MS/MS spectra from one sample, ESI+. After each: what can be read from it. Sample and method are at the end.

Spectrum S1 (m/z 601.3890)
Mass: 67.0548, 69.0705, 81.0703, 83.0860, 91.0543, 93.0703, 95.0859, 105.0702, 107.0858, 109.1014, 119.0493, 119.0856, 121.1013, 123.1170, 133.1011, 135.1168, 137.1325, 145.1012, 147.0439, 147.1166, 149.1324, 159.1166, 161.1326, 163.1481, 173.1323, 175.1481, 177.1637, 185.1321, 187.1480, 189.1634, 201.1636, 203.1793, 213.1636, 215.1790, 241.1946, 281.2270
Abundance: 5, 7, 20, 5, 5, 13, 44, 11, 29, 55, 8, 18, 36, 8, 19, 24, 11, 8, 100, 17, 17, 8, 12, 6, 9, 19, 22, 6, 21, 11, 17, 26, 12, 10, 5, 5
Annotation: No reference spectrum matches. Formula: undetermined. Small ions: 173.1323 C13H17+, 163.1481 C12H19+, 161.1326 C12H17+, 149.1324 C11H17+, 147.1166 C11H15+, 145.1012 C11H13+, 137.1325 C10H17+, 135.1168 C10H15+, 133.1011 C10H13+, 123.1170 C9H15+, 119.0856 C9H11+, 109.1014 C8H13+, 107.0858 C8H11+, 105.0702 C8H9+, 95.0859 C7H11+, 93.0703 C7H9+, 91.0543 C7H7+, 83.0860 C6H11+, 81.0703 C6H9+, 69.0705 C5H9+, 67.0548 C5H7+. RT 6.3 min.

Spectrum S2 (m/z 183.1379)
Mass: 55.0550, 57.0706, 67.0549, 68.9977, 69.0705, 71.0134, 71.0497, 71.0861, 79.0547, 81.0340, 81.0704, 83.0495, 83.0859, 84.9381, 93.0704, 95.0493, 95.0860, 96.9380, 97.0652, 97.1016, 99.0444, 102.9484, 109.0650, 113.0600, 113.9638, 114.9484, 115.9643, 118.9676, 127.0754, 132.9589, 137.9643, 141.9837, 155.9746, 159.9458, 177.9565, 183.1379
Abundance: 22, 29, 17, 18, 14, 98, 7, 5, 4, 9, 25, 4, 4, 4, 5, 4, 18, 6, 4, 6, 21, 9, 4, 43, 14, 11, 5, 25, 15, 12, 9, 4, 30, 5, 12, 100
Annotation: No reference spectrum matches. Formula: undetermined. Small ions: 127.0754 C7H11O2+, 113.0600 C6H9O2+, 99.0444 C5H7O2+, 97.1016 C7H13+, 95.0860 C7H11+, 93.0704 C7H9+, 81.0704 C6H9+, 81.0340 C5H5O+, 71.0861 C5H11+, 71.0497 C4H7O+, 71.0134 C3H3O2+, 69.0705 C5H9+. RT 6.3 min.

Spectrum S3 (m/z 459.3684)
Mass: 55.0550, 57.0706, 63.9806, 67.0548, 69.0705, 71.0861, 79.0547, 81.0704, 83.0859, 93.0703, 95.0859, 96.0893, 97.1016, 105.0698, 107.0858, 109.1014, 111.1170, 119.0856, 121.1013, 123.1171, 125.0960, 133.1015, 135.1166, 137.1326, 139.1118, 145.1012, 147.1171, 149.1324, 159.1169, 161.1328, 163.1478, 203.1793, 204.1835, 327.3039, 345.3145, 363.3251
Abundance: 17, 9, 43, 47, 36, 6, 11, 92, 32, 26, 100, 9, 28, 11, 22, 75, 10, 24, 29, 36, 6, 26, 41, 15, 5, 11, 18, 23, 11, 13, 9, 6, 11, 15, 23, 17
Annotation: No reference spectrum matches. Formula: undetermined. Small ions: 161.1328 C12H17+, 159.1169 C12H15+, 149.1324 C11H17+, 147.1171 C11H15+, 145.1012 C11H13+, 139.1118 C9H15O+, 137.1326 C10H17+, 135.1166 C10H15+, 133.1015 C10H13+, 125.0960 C8H13O+, 123.1171 C9H15+, 119.0856 C9H11+, 111.1170 C8H15+, 109.1014 C8H13+, 107.0858 C8H11+, 105.0698 C8H9+, 97.1016 C7H13+, 95.0859 C7H11+, 93.0703 C7H9+, 83.0859 C6H11+, 81.0704 C6H9+, 79.0547 C6H7+, 71.0861 C5H11+, 69.0705 C5H9+, 67.0548 C5H7+. RT 6.3 min.

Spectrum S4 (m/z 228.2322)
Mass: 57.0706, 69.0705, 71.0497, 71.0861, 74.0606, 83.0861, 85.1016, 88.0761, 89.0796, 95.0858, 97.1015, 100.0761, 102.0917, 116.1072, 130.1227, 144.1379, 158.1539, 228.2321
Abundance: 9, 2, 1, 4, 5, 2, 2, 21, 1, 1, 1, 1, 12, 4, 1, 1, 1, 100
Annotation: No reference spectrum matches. Formula: undetermined. Small ions: 130.1227 C7H16NO+, 116.1072 C6H14NO+, 102.0917 C5H12NO+, 100.0761 C5H10NO+, 97.1015 C7H13+, 88.0761 C4H10NO+, 85.1016 C6H13+, 83.0861 C6H11+, 74.0606 C3H8NO+, 71.0861 C5H11+, 69.0705 C5H9+. RT 6.3 min.

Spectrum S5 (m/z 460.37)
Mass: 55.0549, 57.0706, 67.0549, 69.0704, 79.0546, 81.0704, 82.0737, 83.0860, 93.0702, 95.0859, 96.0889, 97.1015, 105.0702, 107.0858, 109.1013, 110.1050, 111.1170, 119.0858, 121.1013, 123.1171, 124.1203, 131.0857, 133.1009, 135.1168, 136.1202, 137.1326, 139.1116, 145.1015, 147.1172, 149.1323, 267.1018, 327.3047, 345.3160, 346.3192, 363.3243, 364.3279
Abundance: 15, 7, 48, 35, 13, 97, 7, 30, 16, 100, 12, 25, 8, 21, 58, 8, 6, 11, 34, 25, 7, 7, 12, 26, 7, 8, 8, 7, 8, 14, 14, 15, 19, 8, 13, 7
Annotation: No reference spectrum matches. Formula: undetermined. Small ions: 149.1323 C11H17+, 147.1172 C11H15+, 145.1015 C11H13+, 139.1116 C9H15O+, 137.1326 C10H17+, 135.1168 C10H15+, 133.1009 C10H13+, 131.0857 C10H11+, 123.1171 C9H15+, 119.0858 C9H11+, 111.1170 C8H15+, 109.1013 C8H13+, 107.0858 C8H11+, 105.0702 C8H9+, 97.1015 C7H13+, 95.0859 C7H11+, 93.0702 C7H9+, 83.0860 C6H11+, 81.0704 C6H9+, 79.0546 C6H7+, 69.0704 C5H9+, 67.0549 C5H7+. RT 6.3 min.

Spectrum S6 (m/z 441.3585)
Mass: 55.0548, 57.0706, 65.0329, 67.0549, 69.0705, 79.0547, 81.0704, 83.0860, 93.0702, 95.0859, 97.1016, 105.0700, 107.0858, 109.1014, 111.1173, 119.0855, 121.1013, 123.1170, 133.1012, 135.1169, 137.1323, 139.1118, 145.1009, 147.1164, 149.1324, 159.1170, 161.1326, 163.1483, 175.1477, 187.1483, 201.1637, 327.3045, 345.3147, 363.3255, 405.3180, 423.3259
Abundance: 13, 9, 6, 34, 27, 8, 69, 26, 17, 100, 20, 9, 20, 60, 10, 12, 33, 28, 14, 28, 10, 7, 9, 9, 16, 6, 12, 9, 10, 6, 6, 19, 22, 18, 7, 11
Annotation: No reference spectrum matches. Formula: undetermined. Small ions: 163.1483 C12H19+, 161.1326 C12H17+, 159.1170 C12H15+, 149.1324 C11H17+, 139.1118 C9H15O+, 137.1323 C10H17+, 135.1169 C10H15+, 133.1012 C10H13+, 123.1170 C9H15+, 119.0855 C9H11+, 111.1173 C8H15+, 109.1014 C8H13+, 107.0858 C8H11+, 105.0700 C8H9+, 97.1016 C7H13+, 95.0859 C7H11+, 93.0702 C7H9+, 83.0860 C6H11+, 81.0704 C6H9+, 79.0547 C6H7+, 69.0705 C5H9+, 67.0549 C5H7+, 55.0548 C4H7+. RT 6.3 min.

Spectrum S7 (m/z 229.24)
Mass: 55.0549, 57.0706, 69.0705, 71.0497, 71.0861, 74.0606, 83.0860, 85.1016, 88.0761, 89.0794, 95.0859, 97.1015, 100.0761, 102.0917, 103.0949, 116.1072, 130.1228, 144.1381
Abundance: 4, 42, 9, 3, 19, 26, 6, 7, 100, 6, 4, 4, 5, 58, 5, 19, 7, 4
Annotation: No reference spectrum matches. Formula: undetermined. RT 6.3 min.

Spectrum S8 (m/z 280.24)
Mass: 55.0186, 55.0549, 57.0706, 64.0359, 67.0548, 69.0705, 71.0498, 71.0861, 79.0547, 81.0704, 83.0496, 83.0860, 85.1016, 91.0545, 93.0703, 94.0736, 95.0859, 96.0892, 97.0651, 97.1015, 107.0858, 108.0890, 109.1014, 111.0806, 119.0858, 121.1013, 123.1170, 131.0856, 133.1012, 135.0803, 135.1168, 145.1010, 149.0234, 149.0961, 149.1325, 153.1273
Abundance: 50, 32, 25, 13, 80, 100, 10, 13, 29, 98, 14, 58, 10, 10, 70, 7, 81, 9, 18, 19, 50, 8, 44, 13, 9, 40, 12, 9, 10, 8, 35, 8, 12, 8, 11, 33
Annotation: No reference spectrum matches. Formula: undetermined. Small ions: 153.1273 C10H17O+, 149.1325 C11H17+, 149.0961 C10H13O+, 135.1168 C10H15+, 135.0803 C9H11O+, 133.1012 C10H13+, 123.1170 C9H15+, 119.0858 C9H11+, 111.0806 C7H11O+, 109.1014 C8H13+, 107.0858 C8H11+, 97.1015 C7H13+, 97.0651 C6H9O+, 95.0859 C7H11+, 93.0703 C7H9+, 91.0545 C7H7+, 85.1016 C6H13+, 83.0860 C6H11+, 83.0496 C5H7O+, 81.0704 C6H9+, 79.0547 C6H7+, 71.0861 C5H11+, 71.0498 C4H7O+, 69.0705 C5H9+, 67.0548 C5H7+. RT 6.3 min.

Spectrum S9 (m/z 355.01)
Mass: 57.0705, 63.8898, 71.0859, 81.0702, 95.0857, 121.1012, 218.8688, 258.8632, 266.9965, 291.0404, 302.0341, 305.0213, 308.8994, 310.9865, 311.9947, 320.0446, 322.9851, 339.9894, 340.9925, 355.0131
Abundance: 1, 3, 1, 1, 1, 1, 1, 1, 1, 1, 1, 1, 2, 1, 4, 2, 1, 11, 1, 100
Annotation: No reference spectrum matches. Formula: undetermined. Small ions: 95.0857 C7H11+, 81.0702 C6H9+, 57.0705 C4H9+. RT 6.3 min.

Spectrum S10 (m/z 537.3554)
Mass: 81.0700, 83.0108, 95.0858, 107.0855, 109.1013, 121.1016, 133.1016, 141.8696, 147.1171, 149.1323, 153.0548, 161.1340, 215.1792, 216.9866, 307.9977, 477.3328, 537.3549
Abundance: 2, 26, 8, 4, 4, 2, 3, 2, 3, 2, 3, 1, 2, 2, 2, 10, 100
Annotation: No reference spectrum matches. Formula: undetermined. Small ions: 153.0548 C8H9O3+, 149.1323 C11H17+, 147.1171 C11H15+, 133.1016 C10H13+, 109.1013 C8H13+, 107.0855 C8H11+, 95.0858 C7H11+, 81.0700 C6H9+. RT 6.3 min.

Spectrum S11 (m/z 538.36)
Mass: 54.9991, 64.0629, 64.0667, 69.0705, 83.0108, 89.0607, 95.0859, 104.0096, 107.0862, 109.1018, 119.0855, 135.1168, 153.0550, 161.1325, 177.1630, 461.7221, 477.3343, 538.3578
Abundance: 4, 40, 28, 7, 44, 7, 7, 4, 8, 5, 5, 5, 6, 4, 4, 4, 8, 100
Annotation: Likely formula C32H50O5 ([M+Na]+, ion C32H50NaO5+). The selected precursor is its M+1 isotope peak. RT 6.4 min.

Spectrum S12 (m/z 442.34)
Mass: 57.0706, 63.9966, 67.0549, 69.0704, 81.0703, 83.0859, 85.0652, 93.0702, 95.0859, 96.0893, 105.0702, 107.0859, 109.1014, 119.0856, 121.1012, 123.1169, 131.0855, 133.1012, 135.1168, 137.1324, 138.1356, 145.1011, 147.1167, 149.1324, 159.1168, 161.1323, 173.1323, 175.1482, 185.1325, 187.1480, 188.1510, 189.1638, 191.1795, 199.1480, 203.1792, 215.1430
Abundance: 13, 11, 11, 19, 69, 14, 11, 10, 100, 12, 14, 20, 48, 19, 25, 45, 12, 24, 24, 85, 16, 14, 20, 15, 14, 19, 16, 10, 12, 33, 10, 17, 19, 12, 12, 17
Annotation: Likely formula C29H44O3 ([M+H]+, ion C29H45O3+). The selected precursor is its M+1 isotope peak. RT 6.4 min.

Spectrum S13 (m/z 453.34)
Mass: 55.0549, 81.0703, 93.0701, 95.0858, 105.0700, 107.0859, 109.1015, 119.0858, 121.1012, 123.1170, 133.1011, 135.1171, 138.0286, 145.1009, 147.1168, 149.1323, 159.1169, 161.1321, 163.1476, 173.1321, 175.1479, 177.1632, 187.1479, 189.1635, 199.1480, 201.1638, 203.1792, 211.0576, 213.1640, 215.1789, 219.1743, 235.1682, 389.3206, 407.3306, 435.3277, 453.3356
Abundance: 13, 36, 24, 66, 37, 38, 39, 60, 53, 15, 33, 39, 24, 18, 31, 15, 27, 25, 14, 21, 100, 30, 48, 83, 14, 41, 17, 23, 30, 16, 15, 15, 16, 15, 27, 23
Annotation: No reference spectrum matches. Formula: undetermined. Small ions: 159.1169 C12H15+, 149.1323 C11H17+, 147.1168 C11H15+, 145.1009 C11H13+, 135.1171 C10H15+, 133.1011 C10H13+, 123.1170 C9H15+, 119.0858 C9H11+, 109.1015 C8H13+, 107.0859 C8H11+, 105.0700 C8H9+, 95.0858 C7H11+, 93.0701 C7H9+, 81.0703 C6H9+. RT 6.4 min.

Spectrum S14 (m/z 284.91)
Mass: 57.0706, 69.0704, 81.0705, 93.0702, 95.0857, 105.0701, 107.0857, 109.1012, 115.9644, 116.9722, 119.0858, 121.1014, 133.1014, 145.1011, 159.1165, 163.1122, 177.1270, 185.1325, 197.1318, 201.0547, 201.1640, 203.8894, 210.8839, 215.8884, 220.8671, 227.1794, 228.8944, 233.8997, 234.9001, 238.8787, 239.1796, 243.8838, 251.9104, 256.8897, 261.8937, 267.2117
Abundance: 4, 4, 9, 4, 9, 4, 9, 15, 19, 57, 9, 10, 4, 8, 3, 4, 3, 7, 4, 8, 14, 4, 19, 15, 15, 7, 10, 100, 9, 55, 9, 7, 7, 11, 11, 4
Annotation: Reads as inorganic or metal-containing ion. RT 6.4 min.

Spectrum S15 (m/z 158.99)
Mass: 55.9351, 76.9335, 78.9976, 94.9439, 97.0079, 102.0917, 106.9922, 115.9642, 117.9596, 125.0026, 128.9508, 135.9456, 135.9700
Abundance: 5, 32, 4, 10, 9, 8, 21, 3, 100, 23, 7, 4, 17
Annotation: Reads as inorganic or metal-containing ion. RT 6.4 min.

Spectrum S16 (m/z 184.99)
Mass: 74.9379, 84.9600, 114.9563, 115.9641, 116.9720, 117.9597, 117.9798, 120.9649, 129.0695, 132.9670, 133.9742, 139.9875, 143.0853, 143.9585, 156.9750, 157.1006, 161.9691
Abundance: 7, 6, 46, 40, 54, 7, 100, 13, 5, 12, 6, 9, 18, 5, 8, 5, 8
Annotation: Reads as inorganic or metal-containing ion. RT 6.4 min.

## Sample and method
Organism or sample type: Euphorbiaceae
Acquired on: Q-Exactive Plus
Preparation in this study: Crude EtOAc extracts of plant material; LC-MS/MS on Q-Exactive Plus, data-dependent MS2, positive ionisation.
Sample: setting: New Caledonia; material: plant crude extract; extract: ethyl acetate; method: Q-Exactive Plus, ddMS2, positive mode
Dataset: New Caledonian Euphorbiaceae part2
